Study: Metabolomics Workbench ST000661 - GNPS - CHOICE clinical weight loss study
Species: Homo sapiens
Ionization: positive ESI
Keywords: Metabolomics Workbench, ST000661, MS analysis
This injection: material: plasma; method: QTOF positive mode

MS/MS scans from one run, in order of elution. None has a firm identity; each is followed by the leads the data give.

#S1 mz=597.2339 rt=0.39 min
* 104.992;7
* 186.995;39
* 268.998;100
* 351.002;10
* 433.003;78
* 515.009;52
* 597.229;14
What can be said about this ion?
Ion formula probably C33H33N4O7+. Another ion of the same compound would help confirm this. Some main peaks are unassigned, so the spectrum may be mixed.

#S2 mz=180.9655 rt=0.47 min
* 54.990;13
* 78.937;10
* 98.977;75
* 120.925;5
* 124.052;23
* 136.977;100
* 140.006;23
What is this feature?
Reads as inorganic or metal-containing ion.

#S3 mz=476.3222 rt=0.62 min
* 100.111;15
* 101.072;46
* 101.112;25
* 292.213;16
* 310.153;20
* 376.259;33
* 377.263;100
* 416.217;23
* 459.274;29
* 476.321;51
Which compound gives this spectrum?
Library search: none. No confident formula. Fragments with one fitting formula: 101.072 C4H9N2O+, 100.111 C6H14N+.

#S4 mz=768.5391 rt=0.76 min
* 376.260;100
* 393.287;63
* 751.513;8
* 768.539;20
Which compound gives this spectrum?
Ion formula probably C42H70N7O6+. Another ion of the same compound would help confirm this.
Peaks:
- m/z 768.539 C42H70N7O6+ precursor
- m/z 751.513 C42H67N6O6+
- m/z 393.287 C21H37N4O3+
- m/z 376.260 C21H34N3O3+

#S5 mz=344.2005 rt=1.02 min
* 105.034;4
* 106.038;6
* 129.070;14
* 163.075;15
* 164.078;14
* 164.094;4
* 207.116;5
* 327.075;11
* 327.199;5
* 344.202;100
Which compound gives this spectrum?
Ion formula probably C24H26NO+.

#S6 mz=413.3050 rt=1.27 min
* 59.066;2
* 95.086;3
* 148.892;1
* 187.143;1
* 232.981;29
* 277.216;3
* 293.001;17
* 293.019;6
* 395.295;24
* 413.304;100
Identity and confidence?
Ion formula probably C27H41O3+.

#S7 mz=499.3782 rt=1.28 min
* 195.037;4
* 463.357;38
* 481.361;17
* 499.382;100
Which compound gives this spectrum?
Ion formula probably C32H51O4+.
Peaks:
- m/z 499.382 C32H51O4+ precursor
- m/z 463.357 C32H47O2+

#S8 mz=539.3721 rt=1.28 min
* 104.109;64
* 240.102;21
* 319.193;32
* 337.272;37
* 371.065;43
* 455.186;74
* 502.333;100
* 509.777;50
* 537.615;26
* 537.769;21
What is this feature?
Ion formula probably C32H52NaO5+. Another ion of the same compound would help confirm this.

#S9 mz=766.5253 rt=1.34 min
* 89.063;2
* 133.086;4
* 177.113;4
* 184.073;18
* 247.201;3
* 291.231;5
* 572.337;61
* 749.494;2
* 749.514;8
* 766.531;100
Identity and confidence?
Ion formula probably C39H76NO13+.

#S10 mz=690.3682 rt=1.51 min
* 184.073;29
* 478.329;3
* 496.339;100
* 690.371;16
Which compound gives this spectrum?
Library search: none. Tentative formulas, best first: C33H56NO14+ (score 0.09, explains 88%).

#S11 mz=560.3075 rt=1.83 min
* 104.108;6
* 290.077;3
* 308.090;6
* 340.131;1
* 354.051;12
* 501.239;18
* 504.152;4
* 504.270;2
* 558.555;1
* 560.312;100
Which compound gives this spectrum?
A weak lead: LPC 18:1, C26H52NO7P, [M+K]+.

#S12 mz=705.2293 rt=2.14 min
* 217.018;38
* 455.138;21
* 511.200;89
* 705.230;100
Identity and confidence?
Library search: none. Tentative formulas, best first: C34H42O14P+ (score 0.08, explains 91%).

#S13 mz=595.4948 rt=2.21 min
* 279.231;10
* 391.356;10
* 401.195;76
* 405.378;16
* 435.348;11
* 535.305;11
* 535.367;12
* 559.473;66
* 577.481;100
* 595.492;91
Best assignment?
Ion formula probably C36H67O6+. A better scan would help confirm this.
Peaks:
- m/z 595.492 C36H67O6+ precursor
- m/z 577.481 C36H65O5+
- m/z 559.473 C36H63O4+
- m/z 435.348 C27H47O4+
- m/z 391.356 C26H47O2+
- m/z 279.231 C18H31O2+

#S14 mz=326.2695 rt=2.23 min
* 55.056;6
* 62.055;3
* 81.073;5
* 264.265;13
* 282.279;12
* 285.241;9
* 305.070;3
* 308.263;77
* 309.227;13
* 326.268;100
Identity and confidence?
Ion formula probably C19H36NO3+. A better scan would help confirm this.

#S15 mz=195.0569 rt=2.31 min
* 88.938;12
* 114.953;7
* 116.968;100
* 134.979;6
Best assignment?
Reads as inorganic or metal-containing ion.

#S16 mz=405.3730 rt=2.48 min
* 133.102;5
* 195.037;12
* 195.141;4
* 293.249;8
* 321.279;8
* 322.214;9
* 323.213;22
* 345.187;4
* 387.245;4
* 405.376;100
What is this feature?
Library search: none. No confident formula. Fragments with one fitting formula: 133.102 C10H13+.

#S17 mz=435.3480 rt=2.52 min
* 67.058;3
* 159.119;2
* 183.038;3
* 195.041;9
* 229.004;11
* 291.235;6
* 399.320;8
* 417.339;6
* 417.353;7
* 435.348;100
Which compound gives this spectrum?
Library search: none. No confident formula. Neutral losses: H2O to 417.339.

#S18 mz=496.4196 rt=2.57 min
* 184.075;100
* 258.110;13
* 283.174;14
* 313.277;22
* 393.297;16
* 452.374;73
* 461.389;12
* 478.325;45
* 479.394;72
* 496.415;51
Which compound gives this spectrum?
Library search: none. No confident formula. Neutral losses: NH3 to 479.394.

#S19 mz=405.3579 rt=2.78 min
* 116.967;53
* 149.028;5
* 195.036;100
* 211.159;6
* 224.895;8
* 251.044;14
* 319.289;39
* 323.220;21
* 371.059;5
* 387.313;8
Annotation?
Ion formula C23H49O5+; adduct and structure open. Another ion of the same compound would help confirm this. Some main peaks are unassigned, so the spectrum may be mixed.

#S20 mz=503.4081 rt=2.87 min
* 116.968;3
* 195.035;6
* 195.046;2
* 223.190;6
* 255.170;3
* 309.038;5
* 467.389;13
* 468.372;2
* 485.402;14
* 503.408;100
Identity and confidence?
Ion formula probably C32H55O4+.

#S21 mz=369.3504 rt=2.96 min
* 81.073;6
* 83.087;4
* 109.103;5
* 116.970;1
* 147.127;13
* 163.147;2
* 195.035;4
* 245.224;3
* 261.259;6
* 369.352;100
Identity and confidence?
Ion formula C27H45+; adduct and structure open. A better scan would help confirm this.

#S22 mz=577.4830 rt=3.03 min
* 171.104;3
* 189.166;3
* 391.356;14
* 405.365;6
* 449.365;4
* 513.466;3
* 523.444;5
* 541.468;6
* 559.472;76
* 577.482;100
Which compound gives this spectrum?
Ion formula probably C36H65O5+. The call may need more than this one scan.
Peaks:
- m/z 577.482 C36H65O5+ precursor
- m/z 559.472 C36H63O4+
- m/z 449.365 C28H49O4+
- m/z 391.356 C26H47O2+

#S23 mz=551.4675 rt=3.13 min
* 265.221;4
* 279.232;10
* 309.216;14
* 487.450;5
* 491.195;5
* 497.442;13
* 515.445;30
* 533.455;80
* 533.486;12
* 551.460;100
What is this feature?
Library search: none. Tentative formulas, best first: C34H63O5+ (score 0.95, explains 52%). Top candidate: [M+H]+ of C34H62O5. Assuming C34H63O5+: assigned ions: 533.455 C34H61O4+, 515.445 C34H59O3+, 487.450 C33H59O2+, 279.232 C18H31O2+. Neutral losses: 2 H2O to 515.445.

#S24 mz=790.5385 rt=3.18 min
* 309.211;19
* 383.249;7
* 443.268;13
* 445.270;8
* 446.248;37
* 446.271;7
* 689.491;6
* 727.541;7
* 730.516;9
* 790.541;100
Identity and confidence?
Ion formula probably C45H77NO8P+.
Peaks:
- m/z 790.541 C45H77NO8P+ precursor
- m/z 730.516 C43H73NO6P+
- m/z 689.491 C41H70O6P+
- m/z 446.248 C25H37NO4P+
- m/z 445.270 C23H42O6P+
- m/z 443.268 C26H37NO5+•
- m/z 309.211 C21H27NO+•

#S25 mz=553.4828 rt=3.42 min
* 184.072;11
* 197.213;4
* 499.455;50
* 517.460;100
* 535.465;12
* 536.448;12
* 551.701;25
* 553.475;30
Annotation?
Ion formula probably C34H65O5+.
Peaks:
- m/z 517.460 C34H61O3+
- m/z 499.455 C34H59O2+
- m/z 184.072 C9H12O4+•

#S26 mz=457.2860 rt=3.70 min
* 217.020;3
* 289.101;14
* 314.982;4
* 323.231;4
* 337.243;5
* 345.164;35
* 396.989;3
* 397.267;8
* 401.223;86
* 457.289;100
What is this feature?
Ion formula probably C28H42O3P+.
Candidates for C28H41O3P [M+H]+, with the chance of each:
- 0.27 CC(C)(C)c1cc(C(C)(C)C)c2op(O)oc3c(C(C)(C)C)cc(C(C)(C)C)cc3c2c1
- 0.73 not listed
Peaks:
- m/z 457.289 C28H42O3P+ precursor
- m/z 401.223 C24H34O3P+
- m/z 289.101 C16H18O3P+

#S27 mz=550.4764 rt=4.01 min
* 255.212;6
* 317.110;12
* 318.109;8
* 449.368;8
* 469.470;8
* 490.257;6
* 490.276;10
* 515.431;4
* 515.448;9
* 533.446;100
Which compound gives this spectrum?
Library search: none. Tentative formulas, best first: C36H60N3O+ (score 0.32, explains 37%).

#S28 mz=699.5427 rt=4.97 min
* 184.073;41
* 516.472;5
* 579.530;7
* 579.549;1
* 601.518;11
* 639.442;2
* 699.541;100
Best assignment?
Ion C39H76N2O6P+, likely [M+H]+ of C39H75N2O6P; structure open.
Peaks:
- m/z 699.541 C39H76N2O6P+ precursor
- m/z 184.073 C5H15NO4P+

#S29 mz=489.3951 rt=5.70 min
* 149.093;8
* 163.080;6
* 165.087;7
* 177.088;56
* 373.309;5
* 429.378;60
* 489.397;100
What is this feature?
Ion formula probably C31H53O4+. A better scan would help confirm this. Some main peaks are unassigned, so the spectrum may be mixed.

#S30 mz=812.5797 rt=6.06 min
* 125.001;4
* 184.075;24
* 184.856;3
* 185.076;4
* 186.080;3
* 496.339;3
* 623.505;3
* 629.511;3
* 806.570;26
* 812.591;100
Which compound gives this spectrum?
Ion formula C45H83NO9P+; adduct and structure open. Class: Glycerophospholipids.
Peaks:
- m/z 812.591 C45H83NO9P+ precursor
- m/z 629.511 C40H69O5+
- m/z 496.339 C24H51NO7P+
- m/z 184.075 C5H15NO4P+
- m/z 125.001 C2H6O4P+

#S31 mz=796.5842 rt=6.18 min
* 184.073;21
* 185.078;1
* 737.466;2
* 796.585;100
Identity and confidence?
Ion formula probably C45H83NO8P+. Class: Glycerophospholipids.
Peaks:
- m/z 796.585 C45H83NO8P+ precursor
- m/z 184.073 C5H15NO4P+

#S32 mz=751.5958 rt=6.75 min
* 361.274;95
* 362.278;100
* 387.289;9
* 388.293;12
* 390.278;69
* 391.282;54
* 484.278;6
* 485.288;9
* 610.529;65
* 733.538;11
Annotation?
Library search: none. Tentative formulas, best first: C40H84N2O8P+ (score 0.19, explains 84%).

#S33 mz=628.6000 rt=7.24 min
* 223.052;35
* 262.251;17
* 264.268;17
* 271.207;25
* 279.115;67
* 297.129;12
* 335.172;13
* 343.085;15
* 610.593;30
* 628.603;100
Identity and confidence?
Ion formula probably C42H78NO2+. A better scan would help confirm this.

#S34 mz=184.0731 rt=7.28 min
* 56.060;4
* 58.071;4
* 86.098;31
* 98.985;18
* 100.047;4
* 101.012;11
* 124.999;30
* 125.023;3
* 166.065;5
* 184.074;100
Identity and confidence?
Ion formula probably C5H15NO4P+. The call may need more than this one scan.
